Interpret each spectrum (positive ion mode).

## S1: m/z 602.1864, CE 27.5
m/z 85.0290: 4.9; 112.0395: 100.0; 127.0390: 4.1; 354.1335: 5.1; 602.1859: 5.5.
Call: Formula candidates: C29H32NO13+ 0.71. If C29H32NO13+: fragments: 354.1335 C20H20NO5+, 127.0390 C6H7O3+, 85.0290 C4H5O2+. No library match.

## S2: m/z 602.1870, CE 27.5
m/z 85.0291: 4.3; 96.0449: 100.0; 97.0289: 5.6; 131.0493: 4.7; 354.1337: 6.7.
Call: Formula candidates: C29H32NO13+ 0.79. If C29H32NO13+: assigned ions: 354.1337 C20H20NO5+, 131.0493 C9H7O+, 97.0289 C5H5O2+, 85.0291 C4H5O2+. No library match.

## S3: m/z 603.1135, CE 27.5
m/z 121.0286: 8.0 "C7H5O2+"; 183.0289: 4.8 "C8H7O5+"; 259.0237: 5.0 "C13H7O6+"; 287.0185: 18.3; 405.0602: 100.0 "C22H13O8+"; 421.0919: 6.3 "C23H17O8+"; 603.1130: 4.8 "C31H23O13+ (precursor)".
Call: Best ion formula, uncertain: C31H23O13+. Estimated probability 0.51.

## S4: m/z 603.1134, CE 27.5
m/z 121.0286: 8.1 "C7H5O2+"; 183.0287: 4.8 "C8H7O5+"; 259.0237: 4.5 "C13H7O6+"; 287.0185: 17.6; 405.0601: 100.0 "C22H13O8+"; 406.0634: 4.2; 421.0915: 7.3 "C23H17O8+"; 603.1129: 6.9 "C31H23O13+ (precursor)".
Call: Best ion formula, uncertain: C31H23O13+. Estimated probability 0.51.

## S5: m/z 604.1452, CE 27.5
m/z 103.0546: 39.2; 131.0492: 100.0 "C9H7O+"; 149.0108: 38.7; 268.0083: 81.7; 281.0681: 53.7; 354.0602: 72.5; 355.0681: 40.8; 369.0834: 30.1; 380.0764: 35.1; 382.0917: 63.9.
Call: Best ion formula, uncertain: C25H24F6N5O4S+. Estimated probability 0.69.

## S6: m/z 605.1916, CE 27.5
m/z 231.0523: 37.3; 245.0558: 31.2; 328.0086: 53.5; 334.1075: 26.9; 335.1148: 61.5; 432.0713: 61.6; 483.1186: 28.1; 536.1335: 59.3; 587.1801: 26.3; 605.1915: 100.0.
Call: Formula candidates: C35H29N2O8+ 0.56. Top candidate: [M+H]+ of C35H28N2O8. If C35H29N2O8+: fragments: 587.1801 C35H27N2O7+, 536.1335 C31H22NO8+, 483.1186 C27H19N2O7+, 432.0713 C23H14NO8+, 334.1075 C20H16NO4+, 245.0558 C12H9N2O4+. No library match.

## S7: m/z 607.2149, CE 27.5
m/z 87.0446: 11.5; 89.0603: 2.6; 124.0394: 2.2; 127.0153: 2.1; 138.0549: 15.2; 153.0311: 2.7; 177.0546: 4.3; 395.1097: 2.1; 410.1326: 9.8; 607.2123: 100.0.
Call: Fragments with one fitting formula: 138.0549 C7H8NO2+, 124.0394 C6H6NO2+, 89.0603 C4H9O2+, 87.0446 C4H7O2+. Formula: undetermined. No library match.

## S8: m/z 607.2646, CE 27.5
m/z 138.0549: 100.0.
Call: Fragments with one fitting formula: 138.0549 C7H8NO2+. Formula candidates: C33H39N2O9+ 0.12. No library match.

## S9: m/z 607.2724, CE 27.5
m/z 124.0398: 3.6; 138.0547: 10.3; 245.0636: 3.2 "C8H14NaO7+"; 289.0539: 3.0 "C9H14NaO9+"; 341.2105: 3.9 "C22H29O3+"; 521.2727: 4.6 "C26H42NaO9+ (loss of C3H2O3)"; 545.2718: 5.3 "C28H42NaO9+ (loss of CH2O3)"; 563.2860: 17.8; 589.2612: 20.0 "C29H42NaO11+ (loss of H2O)"; 607.2742: 100.0 "C29H44NaO12+ (precursor)".
Call: Best ion formula, uncertain: C29H44NaO12+. Estimated probability 0.85.

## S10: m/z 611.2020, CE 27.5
m/z 70.0659: 76.1 "C4H8N+"; 131.0492: 82.2 "C9H7O+"; 207.0287: 82.3 "C10H7O5+"; 212.0188: 66.7 "C8H6NO6+"; 221.0444: 49.5 "C11H9O5+"; 298.0705: 47.1 "C16H12NO5+"; 340.1176: 100.0 "C19H18NO5+"; 342.1333: 65.0 "C19H20NO5+"; 593.1911: 53.9 "C34H29N2O8+ (loss of H2O)"; 611.2005: 55.7 "C34H31N2O9+ (precursor)".
Call: C34H31N2O9+; most likely C34H30N2O9 as [M+H]+. No structure assigned. Estimated probability 0.79.

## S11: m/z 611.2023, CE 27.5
m/z 70.0659: 77.6 "C4H8N+"; 131.0492: 98.3 "C9H7O+"; 207.0287: 84.7 "C10H7O5+"; 212.0188: 78.1 "C8H6NO6+"; 236.0552: 46.9 "C11H10NO5+"; 298.0707: 52.5 "C16H12NO5+"; 340.1177: 100.0 "C19H18NO5+"; 342.1333: 65.4 "C19H20NO5+"; 593.1910: 52.4 "C34H29N2O8+ (loss of H2O)"; 611.2018: 58.5 "C34H31N2O9+ (precursor)".
Call: C34H31N2O9+; most likely C34H30N2O9 as [M+H]+. No structure assigned. Estimated probability 0.79.

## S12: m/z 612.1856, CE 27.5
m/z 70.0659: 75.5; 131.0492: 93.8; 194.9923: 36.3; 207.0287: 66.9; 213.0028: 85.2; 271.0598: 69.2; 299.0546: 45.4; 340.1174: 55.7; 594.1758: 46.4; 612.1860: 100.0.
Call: Neutral losses: H2O to 594.1758. Formula: undetermined. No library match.

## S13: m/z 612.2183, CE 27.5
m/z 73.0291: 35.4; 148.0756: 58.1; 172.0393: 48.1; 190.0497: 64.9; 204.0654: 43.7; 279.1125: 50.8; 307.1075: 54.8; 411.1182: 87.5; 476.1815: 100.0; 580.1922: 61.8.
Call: Neutral losses: CH4O to 580.1922. Formula: undetermined. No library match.

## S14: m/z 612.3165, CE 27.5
m/z 80.0501: 5.4 "C5H6N+"; 124.0394: 100.0 "C6H6NO2+"; 612.3157: 27.2 "C34H46NO9+ (precursor)".
Call: Best ion formula, uncertain: C34H46NO9+. Estimated probability 0.65.

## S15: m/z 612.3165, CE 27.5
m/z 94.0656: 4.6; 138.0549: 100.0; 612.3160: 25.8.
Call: Fragments with one fitting formula: 138.0549 C7H8NO2+. Formula candidates: C34H46NO9+ 0.70. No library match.

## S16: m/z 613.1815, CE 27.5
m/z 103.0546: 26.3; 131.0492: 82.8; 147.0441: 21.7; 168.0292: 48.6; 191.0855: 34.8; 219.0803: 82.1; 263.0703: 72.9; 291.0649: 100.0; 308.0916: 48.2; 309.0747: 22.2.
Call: Formula candidates: C33H29N2O10+ 0.59; C21H33N4O17+ 0.18; C25H33N4O12S+ 0.16. Top candidate: [M+H]+ of C33H28N2O10. If C33H29N2O10+: peaks explained: 308.0916 C18H14NO4+, 291.0649 C18H11O4+, 263.0703 C17H11O3+, 219.0803 C16H11O+, 191.0855 C15H11+, 168.0292 C7H6NO4+, 147.0441 C9H7O2+, 131.0492 C9H7O+, 103.0546 C8H7+. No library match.

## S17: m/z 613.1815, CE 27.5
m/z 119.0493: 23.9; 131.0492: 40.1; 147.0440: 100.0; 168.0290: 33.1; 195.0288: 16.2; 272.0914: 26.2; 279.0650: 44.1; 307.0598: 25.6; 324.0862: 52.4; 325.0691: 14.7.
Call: Formula candidates: C33H29N2O10+ 0.57; C25H33N4O12S+ 0.17; C21H33N4O17+ 0.16. Top candidate: [M+H]+ of C33H28N2O10. If C33H29N2O10+: fragment formulas: 324.0862 C18H14NO5+, 307.0598 C18H11O5+, 279.0650 C17H11O4+, 272.0914 C15H14NO4+, 195.0288 C9H7O5+, 168.0290 C7H6NO4+, 147.0440 C9H7O2+, 131.0492 C9H7O+, 119.0493 C8H7O+. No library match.

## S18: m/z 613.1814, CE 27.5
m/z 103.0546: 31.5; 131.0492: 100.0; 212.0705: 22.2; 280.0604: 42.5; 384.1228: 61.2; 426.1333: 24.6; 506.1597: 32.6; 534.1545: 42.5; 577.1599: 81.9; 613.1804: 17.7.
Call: Neutral losses: 2 H2O to 577.1599. Formula candidates: C33H29N2O10+ 0.65; C25H33N4O12S+ 0.08. Top candidate: [M+H]+ of C33H28N2O10. If C33H29N2O10+: fragments: 577.1599 C33H25N2O8+, 534.1545 C32H24NO7+, 506.1597 C31H24NO6+, 426.1333 C26H20NO5+, 384.1228 C24H18NO4+, 280.0604 C16H10NO4+, 212.0705 C13H10NO2+, 131.0492 C9H7O+, 103.0546 C8H7+. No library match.

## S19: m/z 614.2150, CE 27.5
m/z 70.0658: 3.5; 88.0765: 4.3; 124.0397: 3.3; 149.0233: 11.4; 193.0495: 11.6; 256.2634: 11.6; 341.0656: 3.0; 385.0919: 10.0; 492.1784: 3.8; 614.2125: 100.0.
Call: Fragments with one fitting formula: 124.0397 C6H6NO2+. Formula: undetermined. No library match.

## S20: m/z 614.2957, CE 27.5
m/z 78.0346: 11.1 "C5H4N+"; 106.0291: 33.5 "C6H4NO+"; 115.0756: 29.9 "C6H11O2+"; 119.0858: 11.7 "C9H11+"; 124.0395: 100.0 "C6H6NO2+"; 197.1326: 7.3 "C15H17+"; 295.1695: 10.1 "C20H23O2+"; 313.1795: 10.0 "C20H25O3+"; 578.2745: 7.8 "C33H40NO8+ (loss of 2 H2O)"; 596.2850: 15.4 "C33H42NO9+ (loss of H2O)".
Call: C33H44NO10+; most likely C33H43NO10 as [M+H]+. No structure assigned. Class: Prenol lipids. Estimated probability 0.82.

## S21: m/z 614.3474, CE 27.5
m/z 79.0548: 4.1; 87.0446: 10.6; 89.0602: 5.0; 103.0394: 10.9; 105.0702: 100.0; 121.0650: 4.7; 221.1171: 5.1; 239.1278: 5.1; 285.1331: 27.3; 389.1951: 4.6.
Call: Formula candidates: C38H48NO6+ 0.66. If C38H48NO6+: fragments: 389.1951 C22H29O6+, 285.1331 C14H21O6+, 239.1278 C13H19O4+, 221.1171 C13H17O3+, 121.0650 C8H9O+, 105.0702 C8H9+, 103.0394 C4H7O3+, 87.0446 C4H7O2+, 79.0548 C6H7+. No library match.

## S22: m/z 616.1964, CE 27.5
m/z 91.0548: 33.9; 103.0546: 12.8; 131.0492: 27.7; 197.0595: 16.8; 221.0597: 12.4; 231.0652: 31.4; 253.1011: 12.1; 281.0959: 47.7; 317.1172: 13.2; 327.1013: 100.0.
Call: Formula candidates: C37H30NO8+ 0.60. If C37H30NO8+: fragments: 327.1013 C22H15O3+, 317.1172 C21H17O3+, 281.0959 C21H13O+, 253.1011 C20H13+, 231.0652 C13H11O4+, 221.0597 C15H9O2+, 197.0595 C13H9O2+, 131.0492 C9H7O+, 103.0546 C8H7+, 91.0548 C7H7+. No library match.

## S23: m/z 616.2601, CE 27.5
m/z 107.0496: 19.2 "C7H7O+"; 167.0703: 79.3 "C9H11O3+"; 173.0599: 22.6 "C11H9O2+"; 205.0857: 35.8 "C12H13O3+"; 217.0857: 35.2 "C13H13O3+"; 315.0864: 34.5 "C17H15O6+"; 330.1094: 49.0 "C18H18O6+•"; 351.1217: 18.3; 383.1487: 100.0; 401.1591: 56.9.
Call: C28H42NO14+; most likely C28H38O14 as [M+NH4]+. No structure assigned. Class: Lignan glycosides. Estimated probability 0.95.

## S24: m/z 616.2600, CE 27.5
m/z 105.0703: 11.8 "C8H9+"; 106.0417: 28.1 "C7H6O+•"; 121.0650: 30.3 "C8H9O+"; 149.0598: 49.6 "C9H9O2+"; 161.0598: 23.6 "C10H9O2+"; 177.0546: 20.6 "C10H9O3+"; 181.0859: 19.4 "C10H13O3+"; 191.0701: 21.2 "C11H11O3+"; 193.0860: 21.3 "C11H13O3+"; 209.0808: 100.0 "C11H13O4+".
Call: [M+NH4]+ of C28H38O14; a weak lead is COc1cc(C=CCO)cc(OC)c1OC(CO)C(O)c1cc(OC)c(OC2OC(CO)C(O)C(O)C2O)c(OC)c1 or something close to it. Estimated probability 0.52.

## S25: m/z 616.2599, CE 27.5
m/z 105.0702: 16.2 "C8H9+"; 106.0417: 32.0 "C7H6O+•"; 121.0650: 35.4 "C8H9O+"; 133.0648: 15.1 "C9H9O+"; 149.0598: 48.5 "C9H9O2+"; 161.0597: 34.9 "C10H9O2+"; 177.0545: 25.8 "C10H9O3+"; 181.0860: 19.9 "C10H13O3+"; 193.0858: 37.6 "C11H13O3+"; 209.0809: 100.0 "C11H13O4+".
Call: [M+NH4]+ of C28H38O14; a weak lead is COc1cc(C=CCO)cc(OC)c1OC(CO)C(O)c1cc(OC)c(OC2OC(CO)C(O)C(O)C2O)c(OC)c1 or something close to it. Estimated probability 0.52.

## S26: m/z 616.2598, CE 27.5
m/z 145.0648: 36.7 "C10H9O+"; 167.0704: 96.4 "C9H11O3+"; 173.0597: 60.2 "C11H9O2+"; 190.0624: 38.8 "C11H10O3+•"; 205.0858: 80.4 "C12H13O3+"; 217.0858: 57.3 "C13H13O3+"; 315.0861: 38.4 "C17H15O6+"; 330.1096: 65.4 "C18H18O6+•"; 383.1488: 100.0; 401.1594: 60.9.
Call: C28H42NO14+; most likely C28H38O14 as [M+NH4]+. No structure assigned. Class: Lignan glycosides. Estimated probability 0.96.

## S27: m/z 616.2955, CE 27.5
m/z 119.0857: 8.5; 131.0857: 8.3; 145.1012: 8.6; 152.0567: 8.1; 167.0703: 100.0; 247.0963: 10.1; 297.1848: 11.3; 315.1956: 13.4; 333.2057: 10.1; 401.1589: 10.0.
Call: Fragments with one fitting formula: 145.1012 C11H13+, 131.0857 C10H11+, 119.0857 C9H11+. Formula: undetermined. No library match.

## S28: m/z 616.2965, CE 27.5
m/z 95.0861: 25.9 "C7H11+"; 105.0703: 22.3 "C8H9+"; 119.0857: 84.9 "C9H11+"; 145.1012: 29.8 "C11H13+"; 159.1168: 50.8 "C12H15+"; 251.1796: 32.9 "C19H23+"; 279.1739: 26.4 "C20H23O+"; 297.1847: 100.0 "C20H25O2+"; 315.1950: 79.0 "C20H27O3+"; 333.2058: 80.9 "C20H29O4+".
Call: C29H46NO13+; most likely C29H42O13 as [M+NH4]+. No structure assigned. Estimated probability 0.84.

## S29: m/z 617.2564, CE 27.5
m/z 73.0291: 3.8 "C3H5O2+"; 89.0603: 7.8 "C4H9O2+"; 127.0156: 5.1 "C7H4NaO+"; 133.0858: 4.6 "C6H13O3+"; 147.0440: 3.8 "C9H7O2+"; 153.0314: 5.6 "C9H6NaO+"; 289.0530: 7.4 "C9H14NaO9+"; 441.2851: 5.8; 573.2621: 7.9; 617.2600: 100.0 "C30H42NaO12+ (precursor)".
Call: Best ion formula, uncertain: C30H42NaO12+. Estimated probability 0.66.

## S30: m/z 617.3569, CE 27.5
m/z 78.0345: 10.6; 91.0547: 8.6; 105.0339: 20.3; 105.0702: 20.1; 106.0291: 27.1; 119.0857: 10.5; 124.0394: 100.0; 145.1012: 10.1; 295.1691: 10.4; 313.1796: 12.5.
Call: Fragments with one fitting formula: 145.1012 C11H13+, 124.0394 C6H6NO2+, 119.0857 C9H11+, 105.0702 C8H9+, 91.0547 C7H7+, 78.0345 C5H4N+. Formula: undetermined. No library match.

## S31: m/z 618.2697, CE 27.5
m/z 105.0339: 13.4 "C7H5O+"; 124.0395: 100.0 "C6H6NO2+".
Call: [M+H]+ of C35H39NO9; a weak lead is CC(=O)OC1CC2(COC(=O)C2)OC2(C)C(OC(=O)c3ccccc3)C(OC(=O)c3cccnc3)C3(C)C(C)=CCCC3C12C or something close to it. Class: Prenol lipids. Estimated probability 0.51.
Ranked candidates for C35H39NO9 [M+H]+: CC(=O)OC1CC2(COC(=O)C2)OC2(C)C(OC(=O)c3ccccc3)C(OC(=O)c3cccnc3)C3(C)C(C)=CCCC3C12C, p=0.15; Barbatellarines B, CC(=O)OC(CC1=CC(=O)OC1)C1(C)C2CCC=C(C)C2(C)C(OC(=O)c2cccnc2)C(OC(=O)c2ccccc2)C1(C)O, p=0.05; CC(=O)OC1C(OC(=O)c2ccccc2)C2(C)C(C)=CCC(OC(=O)c3cccnc3)C2C2(C)CCC3(COC(=O)C3)OC12C (in silico), p=0.03; other, p=0.77

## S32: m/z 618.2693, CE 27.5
m/z 78.0344: 29.2 "C5H4N+"; 95.0496: 10.9 "C6H7O+"; 105.0338: 34.8 "C7H5O+"; 105.0701: 15.8 "C8H9+"; 106.0290: 61.9 "C6H4NO+"; 119.0857: 16.3 "C9H11+"; 124.0394: 72.9 "C6H6NO2+"; 197.1324: 11.9 "C15H17+"; 313.1795: 14.6 "C20H25O3+"; 618.2686: 100.0 "C35H40NO9+ (precursor)".
Call: [M+H]+ of C35H39NO9; a weak lead is CC(=O)OC1CC2(COC(=O)C2)OC2(C)C(OC(=O)c3ccccc3)C(OC(=O)c3cccnc3)C3(C)C(C)=CCCC3C12C or something close to it. Estimated probability 0.50.

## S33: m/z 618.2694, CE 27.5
m/z 78.0345: 16.0 "C5H4N+"; 105.0339: 33.0 "C7H5O+"; 106.0291: 41.7 "C6H4NO+"; 119.0857: 11.3 "C9H11+"; 124.0395: 100.0 "C6H6NO2+"; 133.1012: 9.0 "C10H13+"; 145.1012: 10.6 "C11H13+"; 187.1480: 10.9 "C14H19+"; 295.1691: 15.4 "C20H23O2+"; 313.1794: 18.1 "C20H25O3+".
Call: [M+H]+ of C35H39NO9; a weak lead is CC(=O)OC1CC2(COC(=O)C2)OC2(C)C(OC(=O)c3ccccc3)C(OC(=O)c3cccnc3)C3(C)C(C)=CCCC3C12C or something close to it. Estimated probability 0.50.

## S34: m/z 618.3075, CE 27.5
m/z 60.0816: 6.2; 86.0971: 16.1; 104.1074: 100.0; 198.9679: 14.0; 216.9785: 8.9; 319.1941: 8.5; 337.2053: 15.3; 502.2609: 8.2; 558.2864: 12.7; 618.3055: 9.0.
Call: Neutral losses: C2H4O2 to 558.2864. Fragments with one fitting formula: 104.1074 C5H14NO+, 86.0971 C5H12N+. Formula: undetermined. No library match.

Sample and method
Source given for the study: Scutellaria barbata
Acquired on: Q Exactive
Title: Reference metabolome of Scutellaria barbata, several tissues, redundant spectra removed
